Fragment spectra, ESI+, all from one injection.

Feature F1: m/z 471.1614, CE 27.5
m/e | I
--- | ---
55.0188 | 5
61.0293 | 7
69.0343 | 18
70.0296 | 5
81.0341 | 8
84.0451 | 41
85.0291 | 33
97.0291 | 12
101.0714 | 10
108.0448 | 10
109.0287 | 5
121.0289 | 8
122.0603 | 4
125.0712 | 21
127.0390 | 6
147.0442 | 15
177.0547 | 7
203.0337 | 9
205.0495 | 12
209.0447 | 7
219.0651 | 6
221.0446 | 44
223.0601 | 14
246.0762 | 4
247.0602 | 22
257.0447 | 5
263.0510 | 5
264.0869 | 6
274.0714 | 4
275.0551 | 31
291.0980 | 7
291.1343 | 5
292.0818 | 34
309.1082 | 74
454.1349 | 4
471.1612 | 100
Tentative composition C20H27N2O11+.
Peaks:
- 55.0188: C3H3O+
- 61.0293: C2H5O2+
- 69.0343: C4H5O+
- 70.0296: C3H4NO+
- 81.0341: C5H5O+
- 84.0451: C4H6NO+
- 85.0291: C4H5O2+
- 97.0291: C5H5O2+
- 101.0714: C4H9N2O+
- 108.0448: C6H6NO+
- 109.0287: C6H5O2+
- 121.0289: C7H5O2+
- 122.0603: C7H8NO+
- 125.0712: C6H9N2O+
- 127.0390: C6H7O3+
- 147.0442: C9H7O2+
- 177.0547: C10H9O3+
- 203.0337: C11H7O4+
- 205.0495: C11H9O4+
- 209.0447: C10H9O5+
- 219.0651: C12H11O4+
- 221.0446: C11H9O5+
- 223.0601: C11H11O5+
- 246.0762: C13H12NO4+
- 247.0602: C13H11O5+
- 257.0447: C14H9O5+
- 263.0510: C8H11N2O8+
- 264.0869: C13H14NO5+
- 274.0714: C14H12NO5+
- 275.0551: C14H11O6+
- 291.0980: C14H15N2O5+
- 291.1343: C15H19N2O4+
- 292.0818: C14H14NO6+
- 309.1082: C14H17N2O6+
- 454.1349: C20H24NO11+ (loss of NH3)
- 471.1612: C20H27N2O11+ precursor

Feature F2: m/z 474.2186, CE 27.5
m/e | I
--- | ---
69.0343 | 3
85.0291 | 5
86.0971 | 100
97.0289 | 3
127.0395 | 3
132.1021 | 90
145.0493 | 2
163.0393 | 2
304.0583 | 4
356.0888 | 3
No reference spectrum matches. Candidate ion formulas, none certain: C18H36NO13+ 0.84. Low-mass fragments fit 132.1021 C6H14NO2+, 86.0971 C5H12N+.

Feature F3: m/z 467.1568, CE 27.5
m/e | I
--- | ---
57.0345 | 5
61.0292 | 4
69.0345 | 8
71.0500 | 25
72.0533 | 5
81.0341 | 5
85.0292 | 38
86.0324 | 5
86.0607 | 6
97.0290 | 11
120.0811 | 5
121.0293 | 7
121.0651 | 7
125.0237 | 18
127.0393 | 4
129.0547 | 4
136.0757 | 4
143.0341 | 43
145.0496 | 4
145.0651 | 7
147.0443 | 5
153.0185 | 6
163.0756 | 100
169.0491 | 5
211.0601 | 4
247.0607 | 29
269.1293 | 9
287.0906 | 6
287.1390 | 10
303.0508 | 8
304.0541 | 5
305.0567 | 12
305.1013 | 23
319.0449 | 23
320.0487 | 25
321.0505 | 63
C22H27O11+; most likely C22H26O11 as [M+H]+. No structure assigned.
Peaks:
- 57.0345: C3H5O+
- 61.0292: C2H5O2+
- 69.0345: C4H5O+
- 71.0500: C4H7O+
- 81.0341: C5H5O+
- 85.0292: C4H5O2+
- 97.0290: C5H5O2+
- 121.0293: C7H5O2+
- 121.0651: C8H9O+
- 125.0237: C6H5O3+
- 127.0393: C6H7O3+
- 129.0547: C6H9O3+
- 143.0341: C6H7O4+
- 145.0651: C10H9O+
- 147.0443: C9H7O2+
- 153.0185: C7H5O4+
- 163.0756: C10H11O2+
- 169.0491: C8H9O4+
- 211.0601: C10H11O5+
- 247.0607: C13H11O5+
- 303.0508: C15H11O7+
- 305.1013: C16H17O6+
- 319.0449: C15H11O8+

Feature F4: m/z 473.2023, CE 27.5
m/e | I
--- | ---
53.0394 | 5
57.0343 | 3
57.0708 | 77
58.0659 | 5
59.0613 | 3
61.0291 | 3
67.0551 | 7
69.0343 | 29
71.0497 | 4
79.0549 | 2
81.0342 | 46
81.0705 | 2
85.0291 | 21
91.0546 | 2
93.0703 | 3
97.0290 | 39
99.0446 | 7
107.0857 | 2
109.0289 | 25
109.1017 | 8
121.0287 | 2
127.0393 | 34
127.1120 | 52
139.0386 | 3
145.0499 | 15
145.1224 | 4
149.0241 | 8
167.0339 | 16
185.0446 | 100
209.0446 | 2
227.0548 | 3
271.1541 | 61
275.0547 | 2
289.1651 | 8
Tentative composition C22H33O11+.
Peaks:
- 53.0394: C4H5+
- 57.0708: C4H9+
- 67.0551: C5H7+
- 69.0343: C4H5O+
- 81.0342: C5H5O+
- 85.0291: C4H5O2+
- 97.0290: C5H5O2+
- 99.0446: C5H7O2+
- 109.0289: C6H5O2+
- 109.1017: C8H13+
- 127.0393: C6H7O3+
- 127.1120: C8H15O+
- 145.0499: C6H9O4+
- 149.0241: C8H5O3+
- 167.0339: C8H7O4+
- 185.0446: C8H9O5+
- 271.1541: C14H23O5+
- 289.1651: C14H25O6+

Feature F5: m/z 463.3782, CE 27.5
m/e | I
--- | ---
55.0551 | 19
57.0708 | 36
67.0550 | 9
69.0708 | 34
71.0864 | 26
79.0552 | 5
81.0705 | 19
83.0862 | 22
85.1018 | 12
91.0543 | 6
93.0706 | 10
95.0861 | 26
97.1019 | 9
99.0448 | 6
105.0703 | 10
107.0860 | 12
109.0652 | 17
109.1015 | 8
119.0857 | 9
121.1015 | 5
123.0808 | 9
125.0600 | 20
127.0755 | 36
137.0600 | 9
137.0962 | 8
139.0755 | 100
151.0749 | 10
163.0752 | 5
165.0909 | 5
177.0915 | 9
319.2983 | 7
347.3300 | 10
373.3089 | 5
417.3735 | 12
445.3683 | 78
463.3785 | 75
C29H51O4+; most likely C29H50O4 as [M+H]+. No structure assigned.
Chance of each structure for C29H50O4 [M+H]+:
- Alpha-Tocospiro A, CC(=O)C1(O)C(C)=C(C)C(=O)C12CCC(C)(CCCC(C)CCCC(C)CCCC(C)C)O2, p=0.15
- CC(=O)C12OC(C)(CCCC(C)CCCC(C)CCCC(C)C)CCC1(O)C(=O)C(C)=C2C, p=0.09
- CC1=C(CCC(C)(O)CCCC(C)CCCC(C)CCCC(C)C)C(=O)C2(C)OC2(C)C1=O, p=0.05
- CC1=C(C)C(=O)C2(C)OC(C)(CCCC(C)CCCC(C)CCCC(C)C)CCC2(O)C1=O, p=0.04
- CC1=C(C)C(=O)C2(CCC(C)(O)CCCC(C)CCCC(C)CCCC(C)C)OC2(C)C1=O, p=0.04
- other, p=0.63
Peaks:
- 55.0551: C4H7+
- 57.0708: C4H9+
- 67.0550: C5H7+
- 69.0708: C5H9+
- 71.0864: C5H11+
- 79.0552: C6H7+
- 81.0705: C6H9+
- 83.0862: C6H11+
- 85.1018: C6H13+
- 91.0543: C7H7+
- 93.0706: C7H9+
- 95.0861: C7H11+
- 97.1019: C7H13+
- 99.0448: C5H7O2+
- 105.0703: C8H9+
- 107.0860: C8H11+
- 109.0652: C7H9O+
- 109.1015: C8H13+
- 119.0857: C9H11+
- 121.1015: C9H13+
- 123.0808: C8H11O+
- 125.0600: C7H9O2+
- 127.0755: C7H11O2+
- 137.0600: C8H9O2+
- 137.0962: C9H13O+
- 139.0755: C8H11O2+
- 151.0749: C9H11O2+
- 163.0752: C10H11O2+
- 165.0909: C10H13O2+
- 177.0915: C11H13O2+
- 417.3735: C28H49O2+ (loss of CH2O2)
- 445.3683: C29H49O3+ (loss of H2O)
- 463.3785: C29H51O4+ precursor

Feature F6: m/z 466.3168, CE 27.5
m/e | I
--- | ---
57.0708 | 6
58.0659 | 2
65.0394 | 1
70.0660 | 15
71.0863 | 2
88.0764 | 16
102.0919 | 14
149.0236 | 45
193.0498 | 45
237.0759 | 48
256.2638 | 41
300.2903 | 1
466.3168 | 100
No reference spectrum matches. Candidate ion formulas, none certain: C26H44NO6+ 0.87. If C26H44NO6+: main product ions: 256.2638 C16H34NO+, 237.0759 C12H13O5+, 193.0498 C10H9O4+, 149.0236 C8H5O3+, 102.0919 C5H12NO+, 88.0764 C4H10NO+, 70.0660 C4H8N+, 57.0708 C4H9+.

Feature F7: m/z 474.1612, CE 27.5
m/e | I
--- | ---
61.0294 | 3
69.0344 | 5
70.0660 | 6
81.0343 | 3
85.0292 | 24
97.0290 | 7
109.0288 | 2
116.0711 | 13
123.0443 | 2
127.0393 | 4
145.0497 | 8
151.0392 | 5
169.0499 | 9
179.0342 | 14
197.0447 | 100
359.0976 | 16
Tentative composition C20H28NO12+.
Chance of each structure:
- COC(=O)C1OC(Oc2ccc(CO)c(O)c2)C(OC(C)=O)C(OC(C)=O)C1OC(C)=O as [M+NH4]+, p=0.08
- Proteacin, N#CC(OC1OC(CO)C(O)C(O)C1O)c1ccc(OC2OC(CO)C(O)C(O)C2O)cc1 as [M+H]+, p=0.05
- other, p=0.87
Peaks:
- 69.0344: C4H5O+
- 85.0292: C4H5O2+
- 97.0290: C5H5O2+
- 127.0393: C6H7O3+
- 145.0497: C6H9O4+
- 151.0392: C8H7O3+
- 169.0499: C8H9O4+
- 179.0342: C9H7O4+
- 197.0447: C9H9O5+
- 359.0976: C15H19O10+

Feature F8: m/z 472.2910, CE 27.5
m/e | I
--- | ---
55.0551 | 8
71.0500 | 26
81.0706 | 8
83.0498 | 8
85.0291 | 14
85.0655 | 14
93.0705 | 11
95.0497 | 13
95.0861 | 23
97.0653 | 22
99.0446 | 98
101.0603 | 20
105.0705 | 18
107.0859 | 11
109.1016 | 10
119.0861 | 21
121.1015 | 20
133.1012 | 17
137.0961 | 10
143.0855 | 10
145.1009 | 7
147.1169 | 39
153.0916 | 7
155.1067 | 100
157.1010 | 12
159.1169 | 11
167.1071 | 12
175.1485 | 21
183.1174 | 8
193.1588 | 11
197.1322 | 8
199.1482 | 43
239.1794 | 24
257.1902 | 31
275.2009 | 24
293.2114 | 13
C24H42NO8+; most likely C24H38O8 as [M+NH4]+. No structure assigned.
Peaks:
- 55.0551: C4H7+
- 71.0500: C4H7O+
- 81.0706: C6H9+
- 83.0498: C5H7O+
- 85.0291: C4H5O2+
- 85.0655: C5H9O+
- 93.0705: C7H9+
- 95.0497: C6H7O+
- 95.0861: C7H11+
- 97.0653: C6H9O+
- 99.0446: C5H7O2+
- 101.0603: C5H9O2+
- 105.0705: C8H9+
- 107.0859: C8H11+
- 109.1016: C8H13+
- 119.0861: C9H11+
- 121.1015: C9H13+
- 133.1012: C10H13+
- 137.0961: C9H13O+
- 143.0855: C11H11+
- 145.1009: C11H13+
- 147.1169: C11H15+
- 153.0916: C9H13O2+
- 155.1067: C9H15O2+
- 157.1010: C12H13+
- 159.1169: C12H15+
- 167.1071: C10H15O2+
- 175.1485: C13H19+
- 183.1174: C14H15+
- 193.1588: C13H21O+
- 197.1322: C15H17+
- 199.1482: C15H19+
- 239.1794: C18H23+
- 257.1902: C18H25O+
- 275.2009: C18H27O2+
- 293.2114: C18H29O3+

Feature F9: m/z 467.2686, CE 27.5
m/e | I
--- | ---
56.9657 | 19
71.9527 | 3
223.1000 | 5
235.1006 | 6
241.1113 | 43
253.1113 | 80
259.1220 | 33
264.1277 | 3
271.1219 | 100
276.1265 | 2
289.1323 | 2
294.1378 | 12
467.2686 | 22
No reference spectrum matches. Candidate ion formulas, none certain: C23H39N4O4S+ 0.13.

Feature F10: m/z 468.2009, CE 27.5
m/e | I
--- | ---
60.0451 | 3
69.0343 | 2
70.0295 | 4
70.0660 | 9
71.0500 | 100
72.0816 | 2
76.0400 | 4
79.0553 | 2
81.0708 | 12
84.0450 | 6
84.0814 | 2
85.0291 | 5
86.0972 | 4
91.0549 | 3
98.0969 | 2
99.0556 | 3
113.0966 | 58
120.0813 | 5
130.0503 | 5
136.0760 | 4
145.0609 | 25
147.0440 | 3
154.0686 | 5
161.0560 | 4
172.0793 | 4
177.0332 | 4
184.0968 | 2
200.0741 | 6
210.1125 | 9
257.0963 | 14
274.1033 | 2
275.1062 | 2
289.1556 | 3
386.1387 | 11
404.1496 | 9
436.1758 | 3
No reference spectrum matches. No formula scored well. Low-mass fragments fit 145.0609 C5H9N2O3+, 113.0966 C7H13O+, 84.0450 C4H6NO+.

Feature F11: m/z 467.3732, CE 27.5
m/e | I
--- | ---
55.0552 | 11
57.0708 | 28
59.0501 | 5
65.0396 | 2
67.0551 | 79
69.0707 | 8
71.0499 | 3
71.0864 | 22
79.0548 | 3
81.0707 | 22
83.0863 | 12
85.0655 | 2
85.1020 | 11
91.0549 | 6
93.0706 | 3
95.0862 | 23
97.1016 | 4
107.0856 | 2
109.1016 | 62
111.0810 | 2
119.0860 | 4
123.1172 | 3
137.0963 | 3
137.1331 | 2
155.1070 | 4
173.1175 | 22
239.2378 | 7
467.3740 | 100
Tentative composition C28H51O5+.
Peaks:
- 55.0552: C4H7+
- 57.0708: C4H9+
- 59.0501: C3H7O+
- 67.0551: C5H7+
- 69.0707: C5H9+
- 71.0864: C5H11+
- 81.0707: C6H9+
- 83.0863: C6H11+
- 85.1020: C6H13+
- 91.0549: C7H7+
- 95.0862: C7H11+
- 97.1016: C7H13+
- 109.1016: C8H13+
- 119.0860: C9H11+
- 123.1172: C9H15+
- 155.1070: C9H15O2+
- 173.1175: C9H17O3+
- 239.2378: C16H31O+
- 467.3740: C28H51O5+ precursor

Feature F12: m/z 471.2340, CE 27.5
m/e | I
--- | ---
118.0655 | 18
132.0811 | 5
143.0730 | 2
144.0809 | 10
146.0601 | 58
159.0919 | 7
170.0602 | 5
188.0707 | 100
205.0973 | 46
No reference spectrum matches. Candidate ion formulas, none certain: C22H35N2O9+ 0.73. If C22H35N2O9+: fragment formulas: 205.0973 C11H13N2O2+, 188.0707 C11H10NO2+, 170.0602 C11H8NO+, 159.0919 C10H11N2+, 146.0601 C9H8NO+, 144.0809 C10H10N+, 132.0811 C9H10N+, 118.0655 C8H8N+.

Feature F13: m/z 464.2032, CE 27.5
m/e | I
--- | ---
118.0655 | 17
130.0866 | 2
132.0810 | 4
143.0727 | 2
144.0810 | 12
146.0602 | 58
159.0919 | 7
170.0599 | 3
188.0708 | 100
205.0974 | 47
Tentative composition C22H30N3O8+.
Chance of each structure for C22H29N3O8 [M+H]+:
- CC(C)OC(=O)OC(C)OC(=O)C(Cc1c[nH]c2ccccc12)NC(=O)CCC(N)C(=O)O, p=0.16
- other, p=0.84
Peaks:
- 118.0655: C8H8N+
- 132.0810: C9H10N+
- 144.0810: C10H10N+
- 146.0602: C9H8NO+
- 159.0919: C10H11N2+
- 188.0708: C11H10NO2+
- 205.0974: C11H13N2O2+

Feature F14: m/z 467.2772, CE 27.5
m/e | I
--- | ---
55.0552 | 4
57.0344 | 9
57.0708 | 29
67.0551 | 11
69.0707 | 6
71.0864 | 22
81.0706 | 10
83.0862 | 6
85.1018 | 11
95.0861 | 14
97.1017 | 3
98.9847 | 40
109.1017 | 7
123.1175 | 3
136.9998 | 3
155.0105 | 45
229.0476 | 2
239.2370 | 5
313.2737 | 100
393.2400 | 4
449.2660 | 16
Tentative composition C22H44O8P+. Likely class: Glycerophospholipids.
Peaks:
- 55.0552: C4H7+
- 57.0344: C3H5O+
- 57.0708: C4H9+
- 67.0551: C5H7+
- 69.0707: C5H9+
- 71.0864: C5H11+
- 81.0706: C6H9+
- 83.0862: C6H11+
- 85.1018: C6H13+
- 95.0861: C7H11+
- 98.9847: H4O4P+
- 109.1017: C8H13+
- 155.0105: C3H8O5P+
- 239.2370: C16H31O+
- 313.2737: C19H37O3+
- 449.2660: C22H42O7P+ (loss of H2O)

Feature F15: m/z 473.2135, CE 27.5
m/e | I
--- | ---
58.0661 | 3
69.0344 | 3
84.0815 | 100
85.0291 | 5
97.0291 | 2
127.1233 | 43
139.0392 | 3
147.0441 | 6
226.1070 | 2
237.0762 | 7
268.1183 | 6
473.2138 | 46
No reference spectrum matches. Candidate ion formulas, none certain: C21H33N2O10+ 0.56. If C21H33N2O10+: fragments: 268.1183 C13H18NO5+, 237.0762 C12H13O5+, 147.0441 C9H7O2+, 127.1233 C7H15N2+, 85.0291 C4H5O2+, 84.0815 C5H10N+.

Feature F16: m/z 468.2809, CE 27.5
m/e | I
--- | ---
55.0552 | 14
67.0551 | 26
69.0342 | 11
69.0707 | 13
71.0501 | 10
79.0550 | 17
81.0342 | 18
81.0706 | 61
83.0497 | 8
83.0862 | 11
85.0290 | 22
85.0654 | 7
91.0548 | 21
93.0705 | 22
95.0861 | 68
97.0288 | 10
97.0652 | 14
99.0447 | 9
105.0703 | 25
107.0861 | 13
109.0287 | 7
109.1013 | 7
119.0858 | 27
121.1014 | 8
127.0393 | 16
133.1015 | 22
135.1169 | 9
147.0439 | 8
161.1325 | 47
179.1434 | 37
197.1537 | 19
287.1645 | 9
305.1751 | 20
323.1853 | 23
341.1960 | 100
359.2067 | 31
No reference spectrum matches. Candidate ion formulas, none certain: C21H42NO10+ 0.80. If right, neutral C21H38O10, [M+NH4]+. If C21H42NO10+: assigned ions: 359.2067 C18H31O7+, 341.1960 C18H29O6+, 323.1853 C18H27O5+, 305.1751 C18H25O4+, 197.1537 C12H21O2+, 179.1434 C12H19O+, 161.1325 C12H17+, 147.0439 C9H7O2+, 135.1169 C10H15+, 133.1015 C10H13+, 127.0393 C6H7O3+, 121.1014 C9H13+, 119.0858 C9H11+, 109.1013 C8H13+, 109.0287 C6H5O2+, 107.0861 C8H11+, 105.0703 C8H9+, 99.0447 C5H7O2+, 97.0652 C6H9O+, 97.0288 C5H5O2+, 95.0861 C7H11+, 93.0705 C7H9+, 91.0548 C7H7+, 85.0654 C5H9O+, 85.0290 C4H5O2+, 83.0862 C6H11+, 83.0497 C5H7O+, 81.0706 C6H9+, 81.0342 C5H5O+, 79.0550 C6H7+, 71.0501 C4H7O+, 69.0707 C5H9+, 69.0342 C4H5O+, 67.0551 C5H7+, 55.0552 C4H7+.

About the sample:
Species named by the depositors: Pleuropterus multiflorus
Instrument: Q Exactive
Study: Reference metabolome of Pleuropterus multiflorus, several tissues, redundant spectra removed
